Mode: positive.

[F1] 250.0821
85.8757,"6.0"|160.0507,"100.0" "C8H6N3O+ (loss of C3H6O3)"|232.0718,"16.1" "C11H10N3O3+ (loss of H2O)"|250.0849,"32.1" "precursor"
Interpretation: Ion C11H12N3O4+, likely [M+H]+ of C11H11N3O4; structure open. RT = 49 s.
Possible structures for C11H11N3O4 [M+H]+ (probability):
methyl 2-(methoxycarbonylamino)benzimidazole-1-carboxylate, COC(=O)Nc1nc2ccccc2n1C(=O)OC: 10%
ethyl 5-methyl-3-nitroimidazo[1,2-a]pyridine-2-carboxylate, CCOC(=O)c1nc2cccc(C)n2c1[N+](=O)[O-]: 3%
dimethyl 2-iminobenzimidazole-1,3-dicarboxylate, COC(=O)n1c(=N)n(C(=O)OC)c2ccccc21: 3%
something else: 84%

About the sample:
Organism: Rattus norvegicus
MS platform: Q Exactive
Extract: methanol-water methanol-water (1:1)
Treatment: control diet
Method: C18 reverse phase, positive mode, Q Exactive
Time: time point 3
Latitude and longitude as deposited: 42.06 N, 87.67 W
Material: feces
Sleep: sleep deprivation
Strain: Sprague Dawley
Dataset: ONR Primary - Stool and Plasma
Keywords: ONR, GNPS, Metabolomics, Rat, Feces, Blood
